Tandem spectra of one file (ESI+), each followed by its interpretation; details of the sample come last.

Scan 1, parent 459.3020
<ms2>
  <p MZ="347.175" h="100" ann="C22H23N2O2+ loss of C8H16"/>
  <p MZ="403.248" h="52"/>
  <p MZ="291.114" h="30"/>
  <p MZ="459.303" h="27"/>
  <p MZ="348.183" h="25"/>
  <p MZ="404.238" h="18"/>
  <p MZ="349.180" h="11"/>
  <p MZ="416.870" h="11"/>
  <p MZ="235.049" h="10"/>
  <p MZ="457.445" h="9"/>
  <p MZ="367.070" h="8"/>
  <p MZ="384.048" h="8"/>
  <p MZ="404.156" h="7"/>
  <p MZ="456.346" h="7"/>
  <p MZ="345.162" h="7"/>
  <p MZ="457.321" h="7"/>
  <p MZ="171.012" h="7"/>
  <p MZ="375.342" h="6"/>
</ms2>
Tentative composition C30H39N2O2+. A better scan would help confirm this. Observed at 6.0 min.
Chance of each structure for C30H38N2O2 [M+H]+: 0.20 Elacestrant, CCNCCc1ccc(CN(CC)c2cc(OC)ccc2C2CCc3cc(O)ccc3C2)cc1; 0.80 none of these

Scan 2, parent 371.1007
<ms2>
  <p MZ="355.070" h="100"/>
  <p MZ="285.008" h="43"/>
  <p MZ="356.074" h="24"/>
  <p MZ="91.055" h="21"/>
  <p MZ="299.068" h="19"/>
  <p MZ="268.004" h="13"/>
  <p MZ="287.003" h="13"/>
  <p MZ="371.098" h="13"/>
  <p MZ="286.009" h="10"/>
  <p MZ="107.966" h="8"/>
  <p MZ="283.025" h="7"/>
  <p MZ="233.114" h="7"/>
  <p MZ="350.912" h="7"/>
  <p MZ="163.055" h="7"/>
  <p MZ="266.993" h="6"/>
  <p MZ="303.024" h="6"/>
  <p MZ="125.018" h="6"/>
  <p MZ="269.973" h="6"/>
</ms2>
Reads as siloxane background ion. Observed at 5.4 min.

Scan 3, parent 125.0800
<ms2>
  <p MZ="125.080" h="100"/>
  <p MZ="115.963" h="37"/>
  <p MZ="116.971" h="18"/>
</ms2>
Reads as inorganic or metal-containing ion. A better scan would help confirm this. Observed at 5.3 min.

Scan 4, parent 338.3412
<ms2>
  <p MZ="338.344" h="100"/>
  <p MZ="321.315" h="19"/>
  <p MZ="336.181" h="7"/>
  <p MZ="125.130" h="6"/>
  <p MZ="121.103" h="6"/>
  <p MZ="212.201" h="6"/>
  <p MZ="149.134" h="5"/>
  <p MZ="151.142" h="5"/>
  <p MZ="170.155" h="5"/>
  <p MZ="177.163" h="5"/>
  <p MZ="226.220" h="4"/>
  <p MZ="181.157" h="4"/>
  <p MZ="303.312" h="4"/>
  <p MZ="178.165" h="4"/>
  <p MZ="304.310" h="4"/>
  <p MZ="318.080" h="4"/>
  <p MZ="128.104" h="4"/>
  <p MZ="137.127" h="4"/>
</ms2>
Tentative composition C22H44NO+. Observed at 5.9 min.

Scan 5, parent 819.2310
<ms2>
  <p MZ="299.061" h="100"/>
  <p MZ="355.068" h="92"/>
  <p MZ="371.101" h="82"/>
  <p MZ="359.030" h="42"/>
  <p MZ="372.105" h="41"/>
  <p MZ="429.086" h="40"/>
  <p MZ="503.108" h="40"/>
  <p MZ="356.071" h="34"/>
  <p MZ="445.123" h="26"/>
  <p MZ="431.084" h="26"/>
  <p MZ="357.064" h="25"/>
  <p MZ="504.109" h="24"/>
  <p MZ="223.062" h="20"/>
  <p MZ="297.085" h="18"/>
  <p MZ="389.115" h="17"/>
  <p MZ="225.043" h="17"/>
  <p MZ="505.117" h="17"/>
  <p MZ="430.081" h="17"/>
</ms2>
Reads as siloxane background ion. Observed at 6.4 min.

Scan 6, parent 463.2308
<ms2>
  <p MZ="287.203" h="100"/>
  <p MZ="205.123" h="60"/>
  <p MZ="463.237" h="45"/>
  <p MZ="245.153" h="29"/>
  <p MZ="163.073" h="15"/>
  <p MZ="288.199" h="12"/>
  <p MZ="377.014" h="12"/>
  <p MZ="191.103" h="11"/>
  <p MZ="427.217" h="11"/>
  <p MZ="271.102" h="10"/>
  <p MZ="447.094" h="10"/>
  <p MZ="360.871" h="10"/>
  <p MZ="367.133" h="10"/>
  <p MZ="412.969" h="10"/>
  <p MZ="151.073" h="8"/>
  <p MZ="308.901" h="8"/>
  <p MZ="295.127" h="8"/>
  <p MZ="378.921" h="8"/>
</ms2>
Composition C25H35O8+; not identified further. A better scan would help confirm this. Observed at 3.8 min.

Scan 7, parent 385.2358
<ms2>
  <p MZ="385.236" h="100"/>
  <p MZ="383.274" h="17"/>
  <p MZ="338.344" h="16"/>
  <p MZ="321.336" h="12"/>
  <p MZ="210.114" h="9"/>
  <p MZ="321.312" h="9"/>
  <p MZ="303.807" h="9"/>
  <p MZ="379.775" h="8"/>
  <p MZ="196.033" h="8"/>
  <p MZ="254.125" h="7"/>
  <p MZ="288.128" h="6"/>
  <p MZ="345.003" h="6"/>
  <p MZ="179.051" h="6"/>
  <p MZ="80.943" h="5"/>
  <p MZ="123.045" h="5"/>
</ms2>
Composition C22H34NaO4+; not identified further. This ion alone may not settle the call. Observed at 5.6 min.

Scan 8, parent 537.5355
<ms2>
  <p MZ="537.534" h="100" ann="C34H69N2O2+ precursor"/>
  <p MZ="282.279" h="55" ann="C18H36NO+"/>
  <p MZ="299.306" h="54" ann="C18H39N2O+"/>
  <p MZ="281.296" h="31"/>
  <p MZ="283.282" h="18"/>
  <p MZ="489.808" h="6"/>
  <p MZ="300.309" h="5"/>
  <p MZ="453.789" h="3"/>
  <p MZ="285.012" h="2"/>
  <p MZ="475.966" h="2"/>
  <p MZ="363.790" h="2"/>
  <p MZ="89.056" h="2"/>
  <p MZ="499.736" h="2"/>
  <p MZ="337.092" h="2"/>
  <p MZ="80.943" h="2"/>
  <p MZ="471.784" h="2"/>
  <p MZ="364.787" h="2"/>
  <p MZ="419.245" h="2"/>
</ms2>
Tentatively N-[2-(hexadecanoylamino)ethyl]hexadecanamide, CCCCCCCCCCCCCCCC(=O)NCCNC(=O)CCCCCCCCCCCCCCC or a related isomer (C34H68N2O2, [M+H]+). A better scan would help confirm this. Observed at 6.0 min.
Chance of each structure for C34H68N2O2 [M+H]+: 0.62 N-[2-(hexadecanoylamino)ethyl]hexadecanamide, CCCCCCCCCCCCCCCC(=O)NCCNC(=O)CCCCCCCCCCCCCCC; 0.38 none of these

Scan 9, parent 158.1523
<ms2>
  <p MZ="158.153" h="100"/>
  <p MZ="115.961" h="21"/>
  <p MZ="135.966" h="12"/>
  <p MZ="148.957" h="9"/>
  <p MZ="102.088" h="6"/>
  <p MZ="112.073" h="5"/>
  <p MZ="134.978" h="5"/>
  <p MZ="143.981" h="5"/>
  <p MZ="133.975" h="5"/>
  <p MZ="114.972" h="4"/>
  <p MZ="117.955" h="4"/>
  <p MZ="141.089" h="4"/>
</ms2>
Reads as inorganic or metal-containing ion. Observed at 6.3 min.

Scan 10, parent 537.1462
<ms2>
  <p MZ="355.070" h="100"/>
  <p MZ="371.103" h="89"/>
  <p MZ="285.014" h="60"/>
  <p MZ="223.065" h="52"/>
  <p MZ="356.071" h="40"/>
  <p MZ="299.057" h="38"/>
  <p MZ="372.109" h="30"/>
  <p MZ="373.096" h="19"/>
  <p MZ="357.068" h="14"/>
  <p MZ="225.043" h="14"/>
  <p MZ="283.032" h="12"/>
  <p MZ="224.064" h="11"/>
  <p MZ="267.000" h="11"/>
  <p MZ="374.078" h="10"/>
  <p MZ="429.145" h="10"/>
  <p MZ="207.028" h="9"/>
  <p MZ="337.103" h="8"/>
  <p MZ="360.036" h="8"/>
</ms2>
Reads as siloxane background ion. Observed at 5.4 min.

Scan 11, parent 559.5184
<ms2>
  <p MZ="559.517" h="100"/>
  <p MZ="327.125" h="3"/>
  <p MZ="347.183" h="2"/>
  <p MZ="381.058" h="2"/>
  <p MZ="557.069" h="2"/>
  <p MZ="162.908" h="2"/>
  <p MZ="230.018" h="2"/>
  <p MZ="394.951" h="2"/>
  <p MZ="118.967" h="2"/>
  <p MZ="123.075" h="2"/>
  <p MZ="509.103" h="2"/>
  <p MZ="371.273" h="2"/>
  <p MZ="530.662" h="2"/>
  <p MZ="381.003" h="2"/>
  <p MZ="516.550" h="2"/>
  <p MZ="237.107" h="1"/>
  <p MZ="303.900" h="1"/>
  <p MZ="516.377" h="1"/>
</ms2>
Tentative composition C34H68N2NaO2+. This ion alone may not settle the call. Observed at 6.0 min.

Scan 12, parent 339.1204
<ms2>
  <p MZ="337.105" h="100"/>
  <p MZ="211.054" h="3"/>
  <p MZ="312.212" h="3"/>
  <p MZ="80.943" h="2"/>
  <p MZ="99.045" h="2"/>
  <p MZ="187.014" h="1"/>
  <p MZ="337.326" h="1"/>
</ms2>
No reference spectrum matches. Ranked ion formulas (unconfirmed): C20H19O5+, score 0.34. Observed at 5.0 min.

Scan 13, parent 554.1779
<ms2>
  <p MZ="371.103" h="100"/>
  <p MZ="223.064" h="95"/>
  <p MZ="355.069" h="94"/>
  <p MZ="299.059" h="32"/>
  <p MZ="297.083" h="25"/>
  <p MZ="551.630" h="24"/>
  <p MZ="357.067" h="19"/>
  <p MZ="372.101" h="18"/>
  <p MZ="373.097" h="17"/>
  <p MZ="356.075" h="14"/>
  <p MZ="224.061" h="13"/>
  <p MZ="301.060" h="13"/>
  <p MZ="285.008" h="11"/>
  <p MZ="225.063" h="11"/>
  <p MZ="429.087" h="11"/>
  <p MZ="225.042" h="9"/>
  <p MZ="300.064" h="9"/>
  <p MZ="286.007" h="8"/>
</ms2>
Reads as siloxane background ion. Observed at 5.4 min.

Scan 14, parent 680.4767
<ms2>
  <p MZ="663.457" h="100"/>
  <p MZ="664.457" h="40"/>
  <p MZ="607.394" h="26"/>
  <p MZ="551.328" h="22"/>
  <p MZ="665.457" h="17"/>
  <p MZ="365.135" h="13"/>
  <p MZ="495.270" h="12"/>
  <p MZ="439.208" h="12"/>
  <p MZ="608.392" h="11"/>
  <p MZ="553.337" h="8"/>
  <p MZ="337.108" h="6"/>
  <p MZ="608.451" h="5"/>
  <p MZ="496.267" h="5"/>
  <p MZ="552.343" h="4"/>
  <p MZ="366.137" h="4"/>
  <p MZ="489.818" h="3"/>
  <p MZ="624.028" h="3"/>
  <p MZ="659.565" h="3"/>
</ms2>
Tentative composition C42H67NO4P+. Observed at 6.4 min.

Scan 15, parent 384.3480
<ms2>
  <p MZ="338.341" h="100" ann="C22H44NO+ loss of CH2O2"/>
  <p MZ="339.353" h="21"/>
  <p MZ="303.306" h="13"/>
  <p MZ="343.176" h="10"/>
  <p MZ="359.333" h="10"/>
  <p MZ="322.315" h="9"/>
  <p MZ="171.095" h="9"/>
  <p MZ="321.318" h="8"/>
  <p MZ="296.280" h="8"/>
  <p MZ="125.081" h="8"/>
  <p MZ="382.438" h="7"/>
  <p MZ="237.217" h="6" ann="C16H29O+ loss of C7H17NO2"/>
  <p MZ="310.340" h="6"/>
  <p MZ="316.274" h="6"/>
  <p MZ="128.108" h="6"/>
  <p MZ="198.186" h="6"/>
  <p MZ="269.269" h="6"/>
  <p MZ="256.918" h="5"/>
</ms2>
Tentative composition C23H46NO3+. Observed at 5.5 min.

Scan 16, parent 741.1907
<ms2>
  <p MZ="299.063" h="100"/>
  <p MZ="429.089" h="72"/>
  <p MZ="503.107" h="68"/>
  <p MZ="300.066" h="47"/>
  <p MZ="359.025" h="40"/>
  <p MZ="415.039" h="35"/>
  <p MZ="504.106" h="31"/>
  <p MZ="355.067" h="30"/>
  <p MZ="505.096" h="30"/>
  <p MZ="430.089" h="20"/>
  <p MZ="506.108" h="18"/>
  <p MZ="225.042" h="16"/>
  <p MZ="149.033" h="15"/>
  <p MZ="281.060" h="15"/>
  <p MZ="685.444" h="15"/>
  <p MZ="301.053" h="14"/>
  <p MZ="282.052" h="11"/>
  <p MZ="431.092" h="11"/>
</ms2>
Reads as siloxane background ion. A better scan would help confirm this. Observed at 6.4 min.

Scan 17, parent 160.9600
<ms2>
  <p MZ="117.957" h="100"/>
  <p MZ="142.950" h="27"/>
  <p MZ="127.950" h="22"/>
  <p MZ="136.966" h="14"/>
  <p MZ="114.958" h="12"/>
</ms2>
Reads as inorganic or metal-containing ion. Observed at 6.2 min.

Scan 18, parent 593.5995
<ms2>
  <p MZ="593.599" h="100" ann="C38H77N2O2+ precursor"/>
  <p MZ="310.309" h="70" ann="C20H40NO+"/>
  <p MZ="327.335" h="34" ann="C20H43N2O+"/>
  <p MZ="309.326" h="28" ann="C20H41N2+"/>
  <p MZ="311.318" h="24"/>
  <p MZ="328.343" h="13"/>
  <p MZ="160.025" h="10"/>
  <p MZ="575.592" h="10"/>
  <p MZ="310.278" h="9"/>
  <p MZ="313.150" h="9"/>
  <p MZ="197.008" h="9"/>
  <p MZ="299.878" h="8"/>
  <p MZ="487.406" h="8"/>
  <p MZ="192.072" h="7"/>
  <p MZ="271.008" h="7"/>
  <p MZ="386.224" h="7"/>
  <p MZ="552.240" h="7"/>
  <p MZ="245.101" h="6"/>
</ms2>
Tentative composition C38H77N2O2+. Observed at 6.0 min.
Chance of each structure for C38H76N2O2 [M+H]+: 0.48 CCCCCCCCCCCCCCCCCC(=O)NCCNC(=O)CCCCCCCCCCCCCCCCC; 0.52 none of these

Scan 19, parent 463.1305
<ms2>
  <p MZ="223.062" h="100"/>
  <p MZ="299.066" h="51"/>
  <p MZ="297.088" h="28"/>
  <p MZ="225.039" h="18" ann="C8H11F2O3S+"/>
  <p MZ="300.063" h="17"/>
  <p MZ="337.108" h="16"/>
  <p MZ="224.064" h="14"/>
  <p MZ="281.049" h="12"/>
  <p MZ="359.024" h="11" ann="C17H9F2N2O3S+ loss of C6H13F"/>
  <p MZ="167.056" h="11"/>
  <p MZ="283.054" h="10"/>
  <p MZ="175.073" h="8"/>
  <p MZ="168.051" h="8"/>
  <p MZ="357.080" h="8"/>
  <p MZ="207.027" h="7"/>
  <p MZ="223.103" h="6"/>
  <p MZ="302.079" h="6"/>
  <p MZ="240.092" h="6"/>
</ms2>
Tentative composition C23H22F3N2O3S+. A better scan would help confirm this. Observed at 5.1 min.

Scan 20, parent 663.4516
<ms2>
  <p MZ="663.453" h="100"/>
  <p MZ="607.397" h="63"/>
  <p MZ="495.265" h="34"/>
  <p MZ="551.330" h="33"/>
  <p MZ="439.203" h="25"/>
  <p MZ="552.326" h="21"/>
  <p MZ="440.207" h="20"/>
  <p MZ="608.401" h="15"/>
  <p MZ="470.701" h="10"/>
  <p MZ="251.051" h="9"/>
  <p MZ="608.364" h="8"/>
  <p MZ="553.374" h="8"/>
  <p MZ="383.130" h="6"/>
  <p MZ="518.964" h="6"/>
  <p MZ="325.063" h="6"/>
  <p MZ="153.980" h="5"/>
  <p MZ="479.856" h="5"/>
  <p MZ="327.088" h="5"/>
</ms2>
Tentative composition C42H64O4P+. Observed at 6.3 min.

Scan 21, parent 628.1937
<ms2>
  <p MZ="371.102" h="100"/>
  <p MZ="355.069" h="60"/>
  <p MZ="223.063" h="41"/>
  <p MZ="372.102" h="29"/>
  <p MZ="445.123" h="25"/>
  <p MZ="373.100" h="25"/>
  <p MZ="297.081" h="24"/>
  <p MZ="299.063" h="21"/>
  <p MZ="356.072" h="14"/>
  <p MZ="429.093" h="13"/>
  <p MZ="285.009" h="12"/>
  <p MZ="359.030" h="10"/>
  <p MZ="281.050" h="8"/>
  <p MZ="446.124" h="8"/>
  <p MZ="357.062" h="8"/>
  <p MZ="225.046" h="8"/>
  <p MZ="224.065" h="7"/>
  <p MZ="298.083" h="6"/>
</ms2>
Reads as siloxane background ion. Observed at 5.7 min.

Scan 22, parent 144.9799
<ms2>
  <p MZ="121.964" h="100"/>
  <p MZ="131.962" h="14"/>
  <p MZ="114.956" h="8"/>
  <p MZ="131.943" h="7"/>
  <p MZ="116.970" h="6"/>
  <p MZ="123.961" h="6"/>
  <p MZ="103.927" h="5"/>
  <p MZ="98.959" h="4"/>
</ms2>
Reads as inorganic or metal-containing ion. A better scan would help confirm this. Observed at 6.8 min.

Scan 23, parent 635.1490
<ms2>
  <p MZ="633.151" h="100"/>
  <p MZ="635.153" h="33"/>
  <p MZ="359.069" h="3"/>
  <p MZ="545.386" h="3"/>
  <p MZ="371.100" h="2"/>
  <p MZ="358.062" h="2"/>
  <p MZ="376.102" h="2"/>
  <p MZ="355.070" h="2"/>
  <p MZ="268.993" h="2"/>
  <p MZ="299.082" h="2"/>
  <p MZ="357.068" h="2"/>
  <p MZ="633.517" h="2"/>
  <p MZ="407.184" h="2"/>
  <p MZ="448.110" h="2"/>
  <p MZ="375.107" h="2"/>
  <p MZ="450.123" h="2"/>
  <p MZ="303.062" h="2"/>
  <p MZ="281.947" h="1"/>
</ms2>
Tentative composition C27H30NaO16+. The selected precursor is its M+2 isotope peak. Observed at 5.7 min.

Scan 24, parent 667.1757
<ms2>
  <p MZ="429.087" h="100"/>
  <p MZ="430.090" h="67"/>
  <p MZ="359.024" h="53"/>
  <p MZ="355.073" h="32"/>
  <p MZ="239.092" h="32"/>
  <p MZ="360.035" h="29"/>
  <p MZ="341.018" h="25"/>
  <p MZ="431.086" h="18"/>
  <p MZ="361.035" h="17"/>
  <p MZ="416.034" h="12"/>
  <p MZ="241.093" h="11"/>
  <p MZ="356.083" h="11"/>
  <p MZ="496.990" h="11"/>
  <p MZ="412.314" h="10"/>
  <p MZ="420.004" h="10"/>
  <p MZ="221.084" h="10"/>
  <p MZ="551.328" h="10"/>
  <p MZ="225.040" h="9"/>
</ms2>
Reads as siloxane background ion. A better scan would help confirm this. Observed at 6.1 min.

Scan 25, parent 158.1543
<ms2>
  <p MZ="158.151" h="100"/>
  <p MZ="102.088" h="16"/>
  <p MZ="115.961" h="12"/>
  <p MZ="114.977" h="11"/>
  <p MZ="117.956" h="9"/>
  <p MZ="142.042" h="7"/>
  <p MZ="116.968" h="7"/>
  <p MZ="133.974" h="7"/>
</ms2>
Reads as inorganic or metal-containing ion. A better scan would help confirm this. Observed at 6.5 min.

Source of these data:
Source: Homo sapiens
Mass spectrometer: maXis
Study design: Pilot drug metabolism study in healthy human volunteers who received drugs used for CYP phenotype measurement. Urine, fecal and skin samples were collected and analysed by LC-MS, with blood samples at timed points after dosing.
Material: urine
Clinical group: healthy
Data set: DrugMetabolism
Repository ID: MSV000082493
